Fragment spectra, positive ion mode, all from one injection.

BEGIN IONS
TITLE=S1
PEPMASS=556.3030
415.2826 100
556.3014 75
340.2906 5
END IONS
Mass differences fit C2H8NO4P to 415.2826. Tentative composition C28H47NO8P+. Likely class: Glycerophospholipids. Eluted at 1.5 min.

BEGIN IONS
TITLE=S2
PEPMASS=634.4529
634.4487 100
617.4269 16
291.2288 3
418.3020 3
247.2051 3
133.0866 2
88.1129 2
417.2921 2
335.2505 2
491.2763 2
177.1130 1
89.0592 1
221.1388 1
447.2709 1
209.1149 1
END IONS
Mass differences fit NH3 to 617.4269. [M+NH4]+ of C33H60O10; best candidate, uncertain: Nonoxynol-9, CCCCCCCCCc1ccc(OCCOCCOCCOCCOCCOCCOCCOCCOCCO)cc1. Likely class: Phenol ethers. Eluted at 1.5 min.
Candidates for C33H60O10 [M+NH4]+, with the chance of each: Nonoxynol-9, CCCCCCCCCc1ccc(OCCOCCOCCOCCOCCOCCOCCOCCOCCO)cc1 (0.64); CCC(C)CCC(CC)c1ccc(OCCOCCOCCOCCOCCOCCOCCOCCOCCO)cc1 (0.07); CCC(C)CC(C)(CC)c1ccc(OCCOCCOCCOCCOCCOCCOCCOCCOCCO)cc1 (0.06); CCCCCCC(C)(C)c1ccc(OCCOCCOCCOCCOCCOCCOCCOCCOCCO)cc1 (0.04); none of these (0.19)

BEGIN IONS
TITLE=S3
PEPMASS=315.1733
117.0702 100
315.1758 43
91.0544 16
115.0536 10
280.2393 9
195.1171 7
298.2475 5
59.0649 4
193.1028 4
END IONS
Tentative composition C23H23O+. Eluted at 1.5 min.

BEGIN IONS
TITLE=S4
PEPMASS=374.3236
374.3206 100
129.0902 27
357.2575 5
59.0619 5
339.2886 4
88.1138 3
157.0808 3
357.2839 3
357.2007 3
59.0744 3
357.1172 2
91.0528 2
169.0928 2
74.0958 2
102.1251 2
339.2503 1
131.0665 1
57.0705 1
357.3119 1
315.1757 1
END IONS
Mass differences fit H2O + NH3 to 339.2886. By mass alone: 74.0958 C4H12N+. Tentative formulas, best first: C21H44NO4+ (score 0.12, explains 29%). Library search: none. Eluted at 1.5 min.

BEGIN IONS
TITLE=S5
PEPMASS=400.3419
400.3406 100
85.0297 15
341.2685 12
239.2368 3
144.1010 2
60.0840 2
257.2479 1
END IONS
Mass differences fit C3H9N to 341.2685. Composition C23H46NO4+; not identified further. Likely class: Fatty Acyls. Eluted at 1.5 min.

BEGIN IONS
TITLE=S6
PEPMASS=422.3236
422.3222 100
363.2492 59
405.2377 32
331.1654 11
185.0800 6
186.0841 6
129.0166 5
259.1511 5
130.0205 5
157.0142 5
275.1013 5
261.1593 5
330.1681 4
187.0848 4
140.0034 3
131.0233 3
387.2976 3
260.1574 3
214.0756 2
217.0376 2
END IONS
Mass differences fit C3H9N to 363.2492. Likely the lipid CAR 16:0 (C23H45NO4, [M+Na]+). Another ion of the same compound would help confirm this. Eluted at 1.5 min.

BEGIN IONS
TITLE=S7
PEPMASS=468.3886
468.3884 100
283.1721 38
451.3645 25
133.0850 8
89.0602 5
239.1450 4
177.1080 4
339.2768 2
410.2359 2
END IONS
Mass differences fit NH3 to 451.3645. Tentative composition C24H54NO7+. This spectrum alone may not be enough to confirm it. Eluted at 1.5 min.

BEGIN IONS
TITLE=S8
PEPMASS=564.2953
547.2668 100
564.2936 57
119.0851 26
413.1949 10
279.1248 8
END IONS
Mass differences fit NH3 to 547.2668. Tentative composition C33H42NO7+. Eluted at 1.5 min.

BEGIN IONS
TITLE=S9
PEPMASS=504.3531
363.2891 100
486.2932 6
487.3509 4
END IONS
Tentative formulas, best first: C26H50NO8+ (score 0.25, explains 68%). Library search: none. Eluted at 1.5 min.

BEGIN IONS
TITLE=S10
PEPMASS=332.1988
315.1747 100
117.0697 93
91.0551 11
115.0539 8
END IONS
Mass differences fit NH3 to 315.1747. Main product ions: 315.1747 C23H23O+, 117.0697 C9H9+, 91.0551 C7H7+. Tentative composition C23H26NO+. Eluted at 1.6 min.

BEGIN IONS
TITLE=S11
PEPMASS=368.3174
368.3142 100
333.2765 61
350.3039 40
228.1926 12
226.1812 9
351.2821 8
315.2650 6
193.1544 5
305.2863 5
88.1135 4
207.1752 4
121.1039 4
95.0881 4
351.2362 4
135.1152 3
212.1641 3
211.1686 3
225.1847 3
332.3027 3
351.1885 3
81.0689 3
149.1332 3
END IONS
Ion C22H42NO3+, likely [M+H]+ of C22H41NO3; structure open. Eluted at 1.6 min.

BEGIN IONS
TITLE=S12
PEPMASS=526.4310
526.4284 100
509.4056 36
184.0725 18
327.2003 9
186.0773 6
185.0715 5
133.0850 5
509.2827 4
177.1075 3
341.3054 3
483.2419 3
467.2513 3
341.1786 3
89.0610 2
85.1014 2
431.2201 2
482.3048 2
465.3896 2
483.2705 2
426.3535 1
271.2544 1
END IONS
Mass differences fit NH3 to 509.4056. By mass alone: 85.1014 C6H13+. No formula scored well. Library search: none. Eluted at 1.6 min.

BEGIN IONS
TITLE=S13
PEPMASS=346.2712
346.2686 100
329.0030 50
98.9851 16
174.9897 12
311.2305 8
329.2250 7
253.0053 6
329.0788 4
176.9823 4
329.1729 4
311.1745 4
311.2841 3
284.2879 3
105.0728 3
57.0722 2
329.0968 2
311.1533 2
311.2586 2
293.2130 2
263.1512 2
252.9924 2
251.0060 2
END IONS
Tentative composition C20H37NNaO2+. Another ion of the same compound would help confirm this. Eluted at 1.6 min.

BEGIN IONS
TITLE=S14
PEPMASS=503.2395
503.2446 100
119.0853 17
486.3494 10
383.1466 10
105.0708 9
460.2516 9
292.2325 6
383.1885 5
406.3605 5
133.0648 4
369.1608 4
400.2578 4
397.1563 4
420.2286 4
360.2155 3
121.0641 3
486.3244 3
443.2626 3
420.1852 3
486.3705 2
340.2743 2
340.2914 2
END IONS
By mass alone: 119.0853 C9H11+, 105.0708 C8H9+. No formula scored well. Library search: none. Eluted at 1.6 min.

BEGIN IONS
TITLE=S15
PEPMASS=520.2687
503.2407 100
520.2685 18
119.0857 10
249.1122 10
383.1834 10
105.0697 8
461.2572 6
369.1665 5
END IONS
Mass differences fit NH3 to 503.2407. Assigned ions: 503.2407 C31H35O6+, 119.0857 C9H11+. Tentative composition C31H38NO6+. Eluted at 1.6 min.

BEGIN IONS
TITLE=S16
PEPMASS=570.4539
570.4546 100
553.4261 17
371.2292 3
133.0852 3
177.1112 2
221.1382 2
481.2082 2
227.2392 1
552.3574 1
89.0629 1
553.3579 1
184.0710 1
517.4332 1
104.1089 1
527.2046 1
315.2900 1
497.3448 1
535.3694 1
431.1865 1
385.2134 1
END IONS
Mass differences fit NH3 to 553.4261. Tentative composition C29H64NO9+. This spectrum alone may not be enough to confirm it. Eluted at 1.6 min.
Candidates for C29H60O9 [M+NH4]+, with the chance of each: CCCCCCCCCCCCCOCCOCCOCCOCCOCCOCCOCCOCCO (0.14); none of these (0.86)

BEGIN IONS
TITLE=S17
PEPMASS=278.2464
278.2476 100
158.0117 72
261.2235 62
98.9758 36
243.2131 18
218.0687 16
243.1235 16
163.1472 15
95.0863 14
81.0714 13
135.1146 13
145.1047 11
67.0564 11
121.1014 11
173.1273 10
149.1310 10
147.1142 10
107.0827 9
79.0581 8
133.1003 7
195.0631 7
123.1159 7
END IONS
By mass alone: 121.1014 C9H13+. No formula scored well. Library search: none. Eluted at 1.6 min.

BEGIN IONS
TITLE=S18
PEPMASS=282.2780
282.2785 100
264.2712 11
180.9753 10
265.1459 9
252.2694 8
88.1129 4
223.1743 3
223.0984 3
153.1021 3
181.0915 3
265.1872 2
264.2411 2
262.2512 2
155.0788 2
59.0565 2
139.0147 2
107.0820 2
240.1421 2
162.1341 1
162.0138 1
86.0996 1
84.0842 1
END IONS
Mass differences fit CH2O to 252.2694. Peaks explained: 252.2694 C17H34N+, 88.1129 C5H14N+. Tentative composition C18H36NO+. Possibly formed in the source. Eluted at 1.6 min.

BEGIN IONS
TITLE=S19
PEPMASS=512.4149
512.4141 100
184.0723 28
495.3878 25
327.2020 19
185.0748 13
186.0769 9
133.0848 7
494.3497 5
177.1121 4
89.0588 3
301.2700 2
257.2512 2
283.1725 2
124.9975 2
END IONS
Mass differences fit NH3 to 495.3878. By mass alone: 89.0588 C4H9O2+. No formula scored well. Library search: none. Eluted at 1.7 min.

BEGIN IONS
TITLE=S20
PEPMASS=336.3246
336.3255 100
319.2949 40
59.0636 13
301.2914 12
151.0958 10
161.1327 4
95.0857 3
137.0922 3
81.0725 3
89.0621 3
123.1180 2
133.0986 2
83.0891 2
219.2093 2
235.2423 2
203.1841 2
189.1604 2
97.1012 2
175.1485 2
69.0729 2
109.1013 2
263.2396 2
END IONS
Composition C22H42NO+; not identified further. This scan alone may not settle the call. Eluted at 1.7 min.

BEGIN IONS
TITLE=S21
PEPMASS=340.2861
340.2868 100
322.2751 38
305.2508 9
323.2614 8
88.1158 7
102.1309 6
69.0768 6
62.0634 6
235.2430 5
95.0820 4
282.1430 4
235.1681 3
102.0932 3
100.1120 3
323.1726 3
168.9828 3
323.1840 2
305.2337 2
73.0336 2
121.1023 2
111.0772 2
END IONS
Mass differences fit NH3 to 323.2614, H2O to 322.2751, H2O + NH3 to 305.2508. By mass alone: 100.1120 C6H14N+. Tentative formulas, best first: C20H38NO3+ (score 0.60, explains 26%). If right, neutral C20H37NO3, [M+H]+. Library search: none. Eluted at 1.7 min.

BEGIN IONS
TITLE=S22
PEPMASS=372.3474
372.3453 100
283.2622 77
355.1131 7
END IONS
Tentative composition C22H46NO3+. Eluted at 1.7 min.

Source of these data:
Sample origin: Homo sapiens
Sample metadata: strain: GSC 8-11; genotype: ACADM knockdown (shACADM6); material: cultured cells
Project: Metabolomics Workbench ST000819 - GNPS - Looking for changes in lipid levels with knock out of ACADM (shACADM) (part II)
